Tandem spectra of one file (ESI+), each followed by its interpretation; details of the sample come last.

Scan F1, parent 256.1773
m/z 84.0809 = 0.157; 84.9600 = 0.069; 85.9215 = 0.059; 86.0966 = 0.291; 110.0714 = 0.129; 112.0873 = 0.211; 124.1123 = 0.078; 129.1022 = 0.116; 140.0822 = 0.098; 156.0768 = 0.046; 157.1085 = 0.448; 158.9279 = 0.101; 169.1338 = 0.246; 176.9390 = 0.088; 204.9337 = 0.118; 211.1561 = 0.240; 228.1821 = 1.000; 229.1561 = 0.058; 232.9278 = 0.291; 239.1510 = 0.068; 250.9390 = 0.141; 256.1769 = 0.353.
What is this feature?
Formula candidates: C11H22N5O2+, score 0.49. Mass differences fit CO to 228.1821, CH3NO to 211.1561. Low-mass fragments fit 169.1338 C9H17N2O+, 157.1085 C6H13N4O+, 140.0822 C6H10N3O+, 129.1022 C6H13N2O+, 124.1123 C8H14N+, 112.0873 C5H10N3+, 110.0714 C5H8N3+, 86.0966 C5H12N+, 84.0809 C5H10N+. Retention 154 s.

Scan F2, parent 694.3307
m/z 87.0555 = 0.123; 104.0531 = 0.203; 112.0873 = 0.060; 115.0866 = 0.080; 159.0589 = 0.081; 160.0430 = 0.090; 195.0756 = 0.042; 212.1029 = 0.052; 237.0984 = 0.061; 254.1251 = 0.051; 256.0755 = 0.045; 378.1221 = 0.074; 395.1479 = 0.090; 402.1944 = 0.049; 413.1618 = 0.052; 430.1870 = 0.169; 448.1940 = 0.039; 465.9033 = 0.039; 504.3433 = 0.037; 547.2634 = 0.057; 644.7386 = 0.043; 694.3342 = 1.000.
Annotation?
Ion C30H48N9O8S+, likely [M+H]+ of C30H47N9O8S; structure open. Class: Carboxylic acids and derivatives. Retention 164 s.
Ranked candidates for C30H47N9O8S [M+H]+: CSCCC(NC=O)C(=O)NC(CC(N)=O)C(=O)NC(CCCNC(=N)N)C(=O)NC(C(=O)NC(Cc1ccccc1)C(=O)O)C(C)C (in silico) (0.20); something else (0.80)
Peaks: 87.0555: C3H7N2O+; 104.0531: C4H10NS+; 112.0873: C5H10N3+; 115.0866: C5H11N2O+; 159.0589: C6H11N2OS+; 160.0430: C6H10NO2S+; 195.0756: C7H9N5O2+•; 237.0984: C10H13N4O3+; 254.1251: C10H16N5O3+; 402.1944: C19H32NO6S+; 547.2634: C24H35N8O7+ loss of C6H13NOS; 694.3342: C30H48N9O8S+ precursor

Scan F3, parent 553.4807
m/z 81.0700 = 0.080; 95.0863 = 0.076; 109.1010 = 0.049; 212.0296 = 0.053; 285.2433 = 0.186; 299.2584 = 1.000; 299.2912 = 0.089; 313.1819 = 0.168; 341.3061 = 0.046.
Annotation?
Ion C34H65O5+, likely [M+H]+ of C34H64O5; structure open. Class: Glycerolipids. Retention 399 s.
Peaks: 81.0700: C6H9+; 95.0863: C7H11+; 109.1010: C8H13+; 285.2433: C17H33O3+; 299.2584: C18H35O3+; 341.3061: C21H41O3+

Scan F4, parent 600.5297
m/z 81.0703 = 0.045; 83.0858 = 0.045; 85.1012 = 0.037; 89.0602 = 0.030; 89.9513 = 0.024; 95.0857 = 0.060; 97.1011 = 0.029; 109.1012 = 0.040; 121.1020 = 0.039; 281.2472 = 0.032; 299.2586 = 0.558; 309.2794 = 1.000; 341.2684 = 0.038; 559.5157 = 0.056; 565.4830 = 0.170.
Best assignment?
Formula candidates: C34H70N3O5+, score 0.08. Low-mass fragments fit 95.0857 C7H11+. Retention 432 s.

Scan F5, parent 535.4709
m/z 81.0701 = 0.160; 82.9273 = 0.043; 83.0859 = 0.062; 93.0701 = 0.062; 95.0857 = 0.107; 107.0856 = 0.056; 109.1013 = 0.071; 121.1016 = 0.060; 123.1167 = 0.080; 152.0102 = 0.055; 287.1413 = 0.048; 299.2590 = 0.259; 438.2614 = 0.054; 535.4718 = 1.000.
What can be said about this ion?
Formula candidates: C34H63O4+, score 0.48. Low-mass fragments fit 123.1167 C9H15+, 121.1016 C9H13+, 109.1013 C8H13+, 107.0856 C8H11+, 95.0857 C7H11+, 93.0701 C7H9+, 83.0859 C6H11+, 81.0701 C6H9+. Retention 451 s.

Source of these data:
Source: Bacillus subtilis
Instrument: Q Exactive
Dataset: Bacillus-Fungus interaction IV
MassIVE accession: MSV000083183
